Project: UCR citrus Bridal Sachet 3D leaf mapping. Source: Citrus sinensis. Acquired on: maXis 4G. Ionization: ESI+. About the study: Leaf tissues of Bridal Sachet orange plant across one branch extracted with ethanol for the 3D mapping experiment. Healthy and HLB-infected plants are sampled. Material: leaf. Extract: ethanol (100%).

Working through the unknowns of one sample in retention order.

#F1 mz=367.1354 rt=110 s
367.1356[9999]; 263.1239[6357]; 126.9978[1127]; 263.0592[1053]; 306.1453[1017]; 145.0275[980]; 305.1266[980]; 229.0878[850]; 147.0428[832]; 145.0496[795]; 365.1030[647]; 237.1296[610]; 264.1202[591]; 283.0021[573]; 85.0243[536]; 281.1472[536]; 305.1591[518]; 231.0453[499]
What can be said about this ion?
Ion formula probably C16H24NaO8+. This scan alone may not settle the call.
Assigned peaks: 85.0243: C2H6NaO2+ | 145.0275: C9H5O2+ | 145.0496: C6H9O4+ | 147.0428: C9H7O2+ | 231.0453: C7H12NaO7+ | 263.1239: C13H20NaO4+ | 367.1356: precursor

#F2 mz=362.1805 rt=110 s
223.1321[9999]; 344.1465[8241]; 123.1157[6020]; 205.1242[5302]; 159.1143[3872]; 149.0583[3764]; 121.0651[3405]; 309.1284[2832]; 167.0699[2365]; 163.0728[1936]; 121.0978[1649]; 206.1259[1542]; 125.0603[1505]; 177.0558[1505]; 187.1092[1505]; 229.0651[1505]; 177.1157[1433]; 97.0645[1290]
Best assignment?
C16H28NO8+; most likely C16H24O8 as [M+NH4]+. No structure assigned. This scan alone may not settle the call.
Assigned peaks: 97.0645: C6H9O+ | 121.0651: C8H9O+ | 123.1157: C9H15+ | 125.0603: C7H9O2+ | 149.0583: C9H9O2+ | 167.0699: C9H11O3+ | 187.1092: C13H15O+ | 223.1321: C13H19O3+

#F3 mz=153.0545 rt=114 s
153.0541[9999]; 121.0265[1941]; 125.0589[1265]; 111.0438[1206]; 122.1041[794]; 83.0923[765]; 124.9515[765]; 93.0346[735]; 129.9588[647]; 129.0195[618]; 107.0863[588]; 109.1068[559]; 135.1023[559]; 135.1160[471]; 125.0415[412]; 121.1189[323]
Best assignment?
C8H9O3+; most likely C8H8O3 as [M+H]+. No structure assigned.

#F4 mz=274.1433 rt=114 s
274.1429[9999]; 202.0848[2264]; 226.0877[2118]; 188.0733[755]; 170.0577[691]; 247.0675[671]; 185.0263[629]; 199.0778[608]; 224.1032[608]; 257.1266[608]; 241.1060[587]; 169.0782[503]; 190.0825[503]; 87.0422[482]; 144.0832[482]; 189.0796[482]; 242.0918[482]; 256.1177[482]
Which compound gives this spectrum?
Ion formula probably C16H20NO3+.

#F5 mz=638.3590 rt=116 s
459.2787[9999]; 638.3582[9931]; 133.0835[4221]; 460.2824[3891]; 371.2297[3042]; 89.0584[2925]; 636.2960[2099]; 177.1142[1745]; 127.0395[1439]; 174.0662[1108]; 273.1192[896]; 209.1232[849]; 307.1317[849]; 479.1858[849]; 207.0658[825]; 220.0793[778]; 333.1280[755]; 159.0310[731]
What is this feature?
C26H56NO16+; most likely C26H52O16 as [M+NH4]+. No structure assigned. Class: Organooxygen compounds. This scan alone may not settle the call.
Possible structures for C26H52O16 [M+NH4]+ (probability): OCCOCCOCCOCCOCCOCCOCCOCCOCCOCCOC1OC(CO)C(O)C(O)C1O (in silico) (0.19) | not listed (0.81)
Assigned peaks: 89.0584: C4H9O2+ | 127.0395: C6H7O3+ | 207.0658: C11H11O4+ | 220.0793: C8H14NO6+ | 307.1317: C20H19O3+ | 371.2297: C16H35O9+ | 459.2787: C20H43O11+ | 638.3582: precursor

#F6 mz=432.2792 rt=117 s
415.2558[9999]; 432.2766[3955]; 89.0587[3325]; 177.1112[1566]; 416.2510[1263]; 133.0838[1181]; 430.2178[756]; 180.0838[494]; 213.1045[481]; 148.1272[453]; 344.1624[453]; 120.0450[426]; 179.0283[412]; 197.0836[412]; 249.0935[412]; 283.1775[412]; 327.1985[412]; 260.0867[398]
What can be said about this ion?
Likely Nonaethylene glycol, OCCOCCOCCOCCOCCOCCOCCOCCOCCO (C18H38O10, [M+NH4]+). This scan alone may not settle the call.
Possible structures for C18H38O10 [M+NH4]+ (probability): Nonaethylene glycol, OCCOCCOCCOCCOCCOCCOCCOCCOCCO (0.81) | not listed (0.19)
Assigned peaks: 89.0587: C4H9O2+ (*CCOCCO) | 177.1112: C8H17O4+ (*CCOCCOCCOCCO) | 327.1985: C14H31O8+ (*OCCOCCOCCOCCOCCOCCOCCO) | 415.2558: C18H39O10+ (NH3 lost) | 416.2510: C17H38NO10+ (CH4 lost) | 432.2766: precursor

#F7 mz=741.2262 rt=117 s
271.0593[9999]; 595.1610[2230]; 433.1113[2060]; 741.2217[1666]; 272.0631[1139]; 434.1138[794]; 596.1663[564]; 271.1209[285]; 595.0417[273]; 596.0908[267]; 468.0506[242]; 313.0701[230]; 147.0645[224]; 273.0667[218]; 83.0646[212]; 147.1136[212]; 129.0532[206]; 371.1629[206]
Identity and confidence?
C33H41O19+; most likely C33H40O19 as [M+H]+. No structure assigned.
Assigned peaks: 271.0593: C15H11O5+ | 433.1113: C21H21O10+ | 595.1610: C27H31O15+ | 741.2217: precursor

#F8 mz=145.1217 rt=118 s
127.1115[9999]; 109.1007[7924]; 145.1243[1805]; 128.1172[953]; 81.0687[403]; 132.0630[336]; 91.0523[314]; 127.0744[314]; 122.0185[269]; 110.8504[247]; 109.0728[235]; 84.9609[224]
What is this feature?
C8H17O2+; most likely C8H16O2 as [M+H]+. No structure assigned.
Possible structures for C8H16O2 [M+H]+ (probability): Tetrahydro-2,5-dimethyl-2H-pyranmethanol, CC1CCC(C)(CO)OC1 (0.13) | not listed (0.87)
Assigned peaks: 81.0687: C6H9+ (C2H8O2 lost) | 109.1007: C8H13+ (2 H2O lost) | 127.1115: C8H15O+ (H2O lost)

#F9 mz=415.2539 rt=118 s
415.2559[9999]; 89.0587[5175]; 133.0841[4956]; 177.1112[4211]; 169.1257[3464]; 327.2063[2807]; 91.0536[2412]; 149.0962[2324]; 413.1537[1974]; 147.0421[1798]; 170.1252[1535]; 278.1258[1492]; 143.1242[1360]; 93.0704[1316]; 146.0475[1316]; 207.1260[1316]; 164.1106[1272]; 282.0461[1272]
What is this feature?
Ion formula probably C18H39O10+. This scan alone may not settle the call.

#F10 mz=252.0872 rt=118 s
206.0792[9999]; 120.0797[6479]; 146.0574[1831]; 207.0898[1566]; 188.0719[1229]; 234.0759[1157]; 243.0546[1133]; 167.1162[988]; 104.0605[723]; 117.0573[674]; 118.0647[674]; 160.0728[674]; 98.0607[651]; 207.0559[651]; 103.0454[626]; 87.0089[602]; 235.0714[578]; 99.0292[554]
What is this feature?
Tentatively n-carboxyacetyl-d-phenylalanine, O=C(O)CC(=O)NC(Cc1ccccc1)C(=O)O (C12H13NO5, [M+H]+).
Possible structures for C12H13NO5 [M+H]+ (probability): n-carboxyacetyl-d-phenylalanine, O=C(O)CC(=O)NC(Cc1ccccc1)C(=O)O (0.61) | not listed (0.39)
Assigned peaks: 87.0089: C3H3O3+ | 98.0607: C5H8NO+ | 118.0647: C8H8N+ | 120.0797: C8H10N+ | 206.0792: C11H12NO3+ (CH2O2 lost) | 234.0759: C12H12NO4+ (H2O lost)

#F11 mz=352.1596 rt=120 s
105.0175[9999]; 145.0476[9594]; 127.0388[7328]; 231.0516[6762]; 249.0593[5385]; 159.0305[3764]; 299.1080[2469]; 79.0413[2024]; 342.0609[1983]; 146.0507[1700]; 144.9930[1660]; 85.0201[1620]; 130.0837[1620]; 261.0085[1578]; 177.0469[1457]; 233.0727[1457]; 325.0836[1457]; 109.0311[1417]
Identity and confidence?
Composition C14H26NO9+; not identified further. This scan alone may not settle the call.
Assigned peaks: 105.0175: C3H5O4+ | 127.0388: C6H7O3+ | 145.0476: C6H9O4+ | 249.0593: C9H13O8+

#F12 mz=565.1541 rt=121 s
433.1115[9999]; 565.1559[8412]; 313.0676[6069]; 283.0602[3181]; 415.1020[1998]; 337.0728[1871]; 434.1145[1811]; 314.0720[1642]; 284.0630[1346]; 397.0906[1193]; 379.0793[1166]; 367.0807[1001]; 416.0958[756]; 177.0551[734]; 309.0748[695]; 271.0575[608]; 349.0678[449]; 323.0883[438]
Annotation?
[M+H]+ of C26H28O14; a weak lead is O=c1cc(-c2ccc(O)cc2)oc2c(C3OC(CO)C(O)C(O)C3OC3OC(CO)C(O)C3O)c(O)cc(O)c12 or something close to it. Class: Flavonoids.
Possible structures for C26H28O14 [M+H]+ (probability): Isovitexin 2''-O-arabinoside, O=c1cc(-c2ccc(O)cc2)oc2cc(O)c(C3OC(CO)C(O)C(O)C3OC3OCC(O)C(O)C3O)c(O)c12 (0.10) | O=c1cc(-c2ccc(O)cc2)oc2c(C3OC(CO)C(O)C(O)C3OC3OCC(O)C(O)C3O)c(O)cc(O)c12 (0.06) | O=c1cc(-c2ccc(O)cc2)oc2c(C3OC(CO)C(O)C(O)C3OC3OC(CO)C(O)C3O)c(O)cc(O)c12 (0.04) | not listed (0.80)
Assigned peaks: 177.0551: C10H9O3+ | 271.0575: C15H11O5+ | 283.0602: C16H11O5+ | 309.0748: C18H13O5+ | 313.0676: C17H13O6+ | 323.0883: C19H15O5+ | 337.0728: C12H17O11+ | 367.0807: C20H15O7+ | 397.0906: C21H17O8+ | 415.1020: C21H19O9+ | 433.1115: C21H21O10+ | 565.1559: precursor

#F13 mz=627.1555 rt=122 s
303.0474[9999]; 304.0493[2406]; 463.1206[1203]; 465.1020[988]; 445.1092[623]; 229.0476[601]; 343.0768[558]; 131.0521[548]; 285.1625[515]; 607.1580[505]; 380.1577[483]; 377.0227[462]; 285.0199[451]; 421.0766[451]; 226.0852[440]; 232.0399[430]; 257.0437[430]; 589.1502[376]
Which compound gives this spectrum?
C27H31O17+; most likely C27H31O17 as [M]+. No structure assigned.
Possible structures (probability): q-Gal-glu, O=c1c(OC2OC(CO)C(O)C(O)C2O)c(-c2ccc(O)c(O)c2)oc2cc(OC3OC(CO)C(O)C(O)C3O)cc(O)c12 as [M+H]+ (0.05) | Delphinidin 3-O-sophoroside, OCC1OC(OC2C(Oc3cc4c(O)cc(O)cc4[o+]c3-c3cc(O)c(O)c(O)c3)OC(CO)C(O)C2O)C(O)C(O)C1O as [M]+ (0.04) | Delphinidin 3,5-diglucoside, OCC1OC(Oc2cc3c(OC4OC(CO)C(O)C(O)C4O)cc(O)cc3[o+]c2-c2cc(O)c(O)c(O)c2)C(O)C(O)C1O as [M]+ (0.03) | Oc1cc(OCC2OC(O)C(O)C(O)C2O)c2cc(OCC3OC(O)C(O)C(O)C3O)c(-c3cc(O)c(O)c(O)c3)[o+]c2c1 as [M]+ (0.03) | not listed (0.85)
Assigned peaks: 229.0476: C13H9O4+ | 257.0437: C14H9O5+ | 285.1625: C22H21+ | 303.0474: C15H11O7+ | 421.0766: C19H17O11+ | 445.1092: C22H21O10+ | 463.1206: C22H23O11+ | 465.1020: C21H21O12+

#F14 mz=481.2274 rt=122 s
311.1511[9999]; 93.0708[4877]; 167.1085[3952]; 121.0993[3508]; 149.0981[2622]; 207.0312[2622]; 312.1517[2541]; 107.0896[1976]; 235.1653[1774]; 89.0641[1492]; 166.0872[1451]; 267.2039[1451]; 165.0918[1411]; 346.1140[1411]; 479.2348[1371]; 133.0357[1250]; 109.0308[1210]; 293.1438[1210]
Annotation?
Composition C21H37O12+; not identified further. This scan alone may not settle the call. Some main peaks are unassigned, so the spectrum may be mixed.

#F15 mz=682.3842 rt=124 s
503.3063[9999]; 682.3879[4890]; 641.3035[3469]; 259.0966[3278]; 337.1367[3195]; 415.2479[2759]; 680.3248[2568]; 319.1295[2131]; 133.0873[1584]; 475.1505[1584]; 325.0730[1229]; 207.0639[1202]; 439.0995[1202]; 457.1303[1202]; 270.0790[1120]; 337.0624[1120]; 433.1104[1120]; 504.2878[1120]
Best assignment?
Composition C28H60NO17+; not identified further. Class: Organooxygen compounds. This scan alone may not settle the call.
Assigned peaks: 207.0639: C11H11O4+ | 259.0966: C15H15O4+ | 270.0790: C8H16NO9+ | 319.1295: C21H19O3+ | 325.0730: C11H17O11+ | 503.3063: C22H47O12+ | 682.3879: precursor

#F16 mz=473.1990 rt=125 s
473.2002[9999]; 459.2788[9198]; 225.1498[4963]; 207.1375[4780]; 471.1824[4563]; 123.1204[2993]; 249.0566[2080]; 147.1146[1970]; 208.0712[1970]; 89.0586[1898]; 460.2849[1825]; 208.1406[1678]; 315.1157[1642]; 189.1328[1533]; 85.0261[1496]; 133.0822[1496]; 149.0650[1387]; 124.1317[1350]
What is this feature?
Ion formula probably C22H33O11+. This scan alone may not settle the call.

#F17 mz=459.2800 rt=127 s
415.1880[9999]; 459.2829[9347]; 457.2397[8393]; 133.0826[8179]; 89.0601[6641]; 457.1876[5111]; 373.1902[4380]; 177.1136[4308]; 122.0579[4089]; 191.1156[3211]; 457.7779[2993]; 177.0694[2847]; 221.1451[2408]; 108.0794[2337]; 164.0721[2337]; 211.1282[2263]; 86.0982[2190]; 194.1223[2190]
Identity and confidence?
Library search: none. Formula: undetermined. By mass alone: 89.0601 C4H9O2+. Possible markers: 89.0601 (polyethylene glycol unit).

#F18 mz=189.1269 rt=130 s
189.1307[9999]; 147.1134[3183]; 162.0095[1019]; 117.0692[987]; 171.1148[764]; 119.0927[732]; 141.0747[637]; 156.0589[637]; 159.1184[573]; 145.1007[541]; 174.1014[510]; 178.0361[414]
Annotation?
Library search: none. Formula: undetermined. Neutral losses: H2O to 171.1148. By mass alone: 145.1007 C11H13+.

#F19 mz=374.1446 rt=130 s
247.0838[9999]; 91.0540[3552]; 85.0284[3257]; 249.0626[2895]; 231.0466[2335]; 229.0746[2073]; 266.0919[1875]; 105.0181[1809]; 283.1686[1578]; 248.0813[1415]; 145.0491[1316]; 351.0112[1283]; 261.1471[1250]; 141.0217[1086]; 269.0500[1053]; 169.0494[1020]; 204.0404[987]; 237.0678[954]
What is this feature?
Composition C16H24NO9+; not identified further. This scan alone may not settle the call.
Assigned peaks: 85.0284: C4H5O2+ | 91.0540: C7H7+ | 105.0181: C3H5O4+ | 145.0491: C6H9O4+ | 169.0494: C8H9O4+

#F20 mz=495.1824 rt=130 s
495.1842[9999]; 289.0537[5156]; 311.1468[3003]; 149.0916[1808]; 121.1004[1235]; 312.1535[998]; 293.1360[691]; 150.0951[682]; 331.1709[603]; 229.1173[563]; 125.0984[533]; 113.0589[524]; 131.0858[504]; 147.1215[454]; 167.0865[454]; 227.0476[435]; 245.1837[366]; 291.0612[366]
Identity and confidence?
Ion formula probably C24H31O11+. This scan alone may not settle the call.
Assigned peaks: 113.0589: C6H9O2+ | 121.1004: C9H13+ | 131.0858: C10H11+ | 167.0865: C13H11+ | 289.0537: C11H13O9+ | 293.1360: C16H21O5+ | 311.1468: C16H23O6+ | 495.1842: precursor

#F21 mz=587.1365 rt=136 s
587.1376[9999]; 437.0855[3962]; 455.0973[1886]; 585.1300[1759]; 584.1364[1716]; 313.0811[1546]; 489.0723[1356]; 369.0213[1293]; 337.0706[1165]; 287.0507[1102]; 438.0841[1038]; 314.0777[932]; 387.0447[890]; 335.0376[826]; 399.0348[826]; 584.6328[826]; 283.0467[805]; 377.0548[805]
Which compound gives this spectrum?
Ion formula probably C26H28NaO14+.
Possible structures for C26H28O14 [M+Na]+ (probability): Isovitexin 2''-O-arabinoside, O=c1cc(-c2ccc(O)cc2)oc2cc(O)c(C3OC(CO)C(O)C(O)C3OC3OCC(O)C(O)C3O)c(O)c12 (0.15) | O=c1cc(-c2ccc(O)cc2)oc2c(C3OC(CO)C(O)C(O)C3OC3OC(CO)C(O)C3O)c(O)cc(O)c12 (0.04) | O=c1cc(-c2ccc(O)cc2)oc2c(C3OC(CO)C(O)C(O)C3OC3OCC(O)C(O)C3O)c(O)cc(O)c12 (0.04) | Ficuflavoside, O=c1cc(-c2ccc(O)cc2)oc2c(C3OC(CO)C(O)C(O)C3OC3OCC(O)(CO)C3O)c(O)cc(O)c12 (0.03) | not listed (0.74)
Assigned peaks: 313.0811: C19H14NaO3+ | 399.0348: C19H11O10+ | 587.1376: precursor

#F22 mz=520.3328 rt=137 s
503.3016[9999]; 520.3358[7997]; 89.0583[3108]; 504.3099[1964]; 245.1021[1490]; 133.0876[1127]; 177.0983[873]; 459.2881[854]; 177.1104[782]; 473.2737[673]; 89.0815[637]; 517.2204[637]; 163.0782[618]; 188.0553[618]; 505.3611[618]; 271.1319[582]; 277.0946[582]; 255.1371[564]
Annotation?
Likely undecaethylene glycol, OCCOCCOCCOCCOCCOCCOCCOCCOCCOCCOCCO or a close isomer (C22H46O12, [M+NH4]+). This scan alone may not settle the call.
Possible structures for C22H46O12 [M+NH4]+ (probability): undecaethylene glycol, OCCOCCOCCOCCOCCOCCOCCOCCOCCOCCOCCO (0.33) | not listed (0.67)
Assigned peaks: 89.0583: C4H9O2+ | 177.1104: C8H17O4+ | 188.0553: C7H10NO5+ | 245.1021: C11H17O6+ | 255.1371: C17H19O2+ | 271.1319: C17H19O3+ | 503.3016: C22H47O12+ (NH3 lost) | 520.3358: precursor

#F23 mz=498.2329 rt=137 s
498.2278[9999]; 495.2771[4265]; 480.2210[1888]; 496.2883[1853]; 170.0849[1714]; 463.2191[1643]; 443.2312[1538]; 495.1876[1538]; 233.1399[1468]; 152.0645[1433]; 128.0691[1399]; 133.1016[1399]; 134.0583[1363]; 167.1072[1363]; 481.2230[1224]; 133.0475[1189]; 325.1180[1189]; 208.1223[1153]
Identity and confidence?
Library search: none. Formula: undetermined. Neutral losses: H2O to 480.2210. By mass alone: 133.1016 C10H13+.

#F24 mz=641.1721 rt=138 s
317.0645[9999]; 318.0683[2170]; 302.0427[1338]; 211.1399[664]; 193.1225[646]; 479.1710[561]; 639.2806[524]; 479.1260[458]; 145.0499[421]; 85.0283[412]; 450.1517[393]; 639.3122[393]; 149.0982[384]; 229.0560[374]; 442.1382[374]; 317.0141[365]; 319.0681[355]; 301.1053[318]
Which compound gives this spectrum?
Likely Isorhamnetin-3,7-di-O-glucoside, COc1cc(-c2oc3cc(OC4OC(CO)C(O)C(O)C4O)cc(O)c3c(=O)c2OC2OC(CO)C(O)C(O)C2O)ccc1O or a close isomer (C28H32O17, [M+H]+). Class: Flavonoids.
Assigned peaks: 85.0283: C4H5O2+ | 145.0499: C6H9O4+ | 193.1225: C12H17O2+ | 317.0645: C16H13O7+

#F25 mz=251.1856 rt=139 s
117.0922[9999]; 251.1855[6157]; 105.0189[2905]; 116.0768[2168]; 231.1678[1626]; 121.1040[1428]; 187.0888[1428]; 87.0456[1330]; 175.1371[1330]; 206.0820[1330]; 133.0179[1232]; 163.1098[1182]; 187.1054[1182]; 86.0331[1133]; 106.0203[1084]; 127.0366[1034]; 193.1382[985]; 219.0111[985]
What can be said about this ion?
Ion formula probably C12H27O5+. This scan alone may not settle the call.
